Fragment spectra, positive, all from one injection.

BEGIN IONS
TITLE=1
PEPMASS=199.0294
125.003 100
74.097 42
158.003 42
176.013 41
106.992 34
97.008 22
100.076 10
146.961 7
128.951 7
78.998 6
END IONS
Unknown. Retention 292 s.

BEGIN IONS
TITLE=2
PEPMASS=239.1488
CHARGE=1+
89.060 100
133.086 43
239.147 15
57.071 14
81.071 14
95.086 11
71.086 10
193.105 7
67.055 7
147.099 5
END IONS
[M+H]+ of C10H22O6, probably pentaethylene glycol, OCCOCCOCCOCCOCCO. Class: Organooxygen compounds. (p = 0.85). Retention 292 s.
Possible structures for C10H22O6 [M+H]+ (probability): pentaethylene glycol, OCCOCCOCCOCCOCCO, p=0.85; not listed, p=0.15
Annotated peaks: 239.147 C10H23O6+ precursor; 133.086 C6H13O3+ (piece *CCOCCOCCO); 95.086 C7H11+; 89.060 C4H9O2+ (piece *CCOCCO); 81.071 C6H9+; 71.086 C5H11+; 67.055 C5H7+; 57.071 C4H9+

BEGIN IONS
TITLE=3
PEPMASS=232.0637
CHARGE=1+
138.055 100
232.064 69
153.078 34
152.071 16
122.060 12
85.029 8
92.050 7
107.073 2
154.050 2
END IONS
[M+H]+ of C9H13NO4S; best candidate, uncertain: 3,4-dimethoxy-2-(methylsulfonylmethyl)pyridine, COc1ccnc(CS(C)(=O)=O)c1OC. Class: Pyridines and derivatives. (p = 0.56). Retention 294 s.
Possible structures for C9H13NO4S [M+H]+ (probability): 3,4-dimethoxy-2-(methylsulfonylmethyl)pyridine, COc1ccnc(CS(C)(=O)=O)c1OC, p=0.56; not listed, p=0.44
Annotated peaks: 232.064 C9H14NO4S+ precursor; 153.078 C8H11NO2+•; 152.071 C8H10NO2+ (CH4O2S lost); 138.055 C7H8NO2+ (C2H6O2S lost); 122.060 C7H8NO+; 92.050 C6H6N+; 85.029 C4H5O2+

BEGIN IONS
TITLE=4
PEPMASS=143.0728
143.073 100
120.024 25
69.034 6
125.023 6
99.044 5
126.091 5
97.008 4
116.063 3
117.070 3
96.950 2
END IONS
Precursor loses HCN to 116.063. Small ions: 69.034 C4H5O+. Retention 294 s.

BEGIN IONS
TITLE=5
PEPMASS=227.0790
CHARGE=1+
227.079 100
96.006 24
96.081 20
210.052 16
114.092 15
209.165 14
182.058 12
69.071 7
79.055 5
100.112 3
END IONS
[M+Na]+ of C11H12N2O2; best candidate, uncertain: Tryptophan, NC(Cc1c[nH]c2ccccc12)C(=O)O. (p = 0.69). Retention 294 s.
Possible structures for C11H12N2O2 [M+Na]+ (probability): Tryptophan, NC(Cc1c[nH]c2ccccc12)C(=O)O, p=0.69; not listed, p=0.31
Annotated peaks: 227.079 C11H12N2NaO2+ precursor; 210.052 C11H9NNaO2+ (NH3 lost); 182.058 C10H9NNaO+ (CH3NO lost); 96.081 C6H10N+; 96.006 C2H3NNaO2+; 79.055 C6H7+; 69.071 C5H9+

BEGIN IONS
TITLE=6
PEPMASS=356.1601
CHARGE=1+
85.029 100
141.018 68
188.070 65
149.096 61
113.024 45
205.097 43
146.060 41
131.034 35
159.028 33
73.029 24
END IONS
Small ions: 113.024 C5H5O3+, 85.029 C4H5O2+, 73.029 C3H5O2+. Retention 294 s.

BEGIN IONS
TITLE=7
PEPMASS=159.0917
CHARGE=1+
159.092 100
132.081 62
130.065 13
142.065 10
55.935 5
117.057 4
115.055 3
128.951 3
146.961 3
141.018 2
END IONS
Ion C10H11N2+, likely [M+H]+ of C10H10N2; structure open. (p = 0.80). Retention 294 s.
Possible structures for C10H10N2 [M+H]+ (probability): 1,2,3,4-tetrahydropyrrolo[2,3-b]indole, c1ccc2c3c([nH]c2c1)NCC3, p=0.15; not listed, p=0.85
Annotated peaks: 159.092 C10H11N2+ precursor; 142.065 C10H8N+ (NH3 lost); 132.081 C9H10N+ (HCN lost); 130.065 C9H8N+ (CH3N lost); 115.055 C9H7+ (CH4N2 lost)

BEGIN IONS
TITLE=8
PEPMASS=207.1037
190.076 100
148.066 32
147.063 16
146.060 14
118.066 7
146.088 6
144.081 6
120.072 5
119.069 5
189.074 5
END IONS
Ion formula C11H13N2O2+; adduct and structure open. What was isolated is the M+2 isotope of that ion. Retention 295 s.

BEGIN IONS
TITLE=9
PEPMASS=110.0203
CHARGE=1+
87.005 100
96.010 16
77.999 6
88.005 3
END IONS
Likely magnesium adduct ion: MgC2H4N3O+. (p = 0.92). Retention 295 s.

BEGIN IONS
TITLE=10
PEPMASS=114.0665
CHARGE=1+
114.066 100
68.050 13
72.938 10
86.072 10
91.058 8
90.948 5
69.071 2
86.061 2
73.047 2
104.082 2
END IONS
Ion formula probably C4H8N3O+. Retention 295 s.

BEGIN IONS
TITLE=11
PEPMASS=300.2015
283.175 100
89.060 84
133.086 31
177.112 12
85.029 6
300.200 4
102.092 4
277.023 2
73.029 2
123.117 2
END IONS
Ion formula C12H30NO7+; adduct and structure open. (p = 1.00). Retention 296 s.
Annotated peaks: 300.200 C12H30NO7+ precursor; 133.086 C6H13O3+; 89.060 C4H9O2+; 85.029 C4H5O2+

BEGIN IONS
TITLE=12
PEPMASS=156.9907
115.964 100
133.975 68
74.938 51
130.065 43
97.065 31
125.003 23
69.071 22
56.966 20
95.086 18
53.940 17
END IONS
Likely inorganic or metal-containing ion. This scan alone may not settle the call. (p = 0.78). Retention 296 s.

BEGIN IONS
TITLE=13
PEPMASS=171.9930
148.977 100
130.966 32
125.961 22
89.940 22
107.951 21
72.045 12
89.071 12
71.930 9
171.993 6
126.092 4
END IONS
Likely inorganic or metal-containing ion. (p = 0.80). Retention 297 s.

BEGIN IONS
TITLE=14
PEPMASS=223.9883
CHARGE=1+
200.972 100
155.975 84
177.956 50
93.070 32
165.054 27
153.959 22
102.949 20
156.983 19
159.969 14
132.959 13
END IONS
Likely inorganic or metal-containing ion. (p = 0.80). Retention 297 s.

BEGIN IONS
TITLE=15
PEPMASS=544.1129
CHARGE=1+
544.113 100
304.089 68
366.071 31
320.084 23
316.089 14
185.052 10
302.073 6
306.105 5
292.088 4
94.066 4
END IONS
Small ions: 94.066 C6H8N+. Retention 297 s.

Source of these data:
Species: Homo sapiens
Study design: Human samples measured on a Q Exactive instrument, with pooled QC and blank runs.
Method: Q Exactive
Title: data grenoble-08-06-2020-blabla
Tags: chu
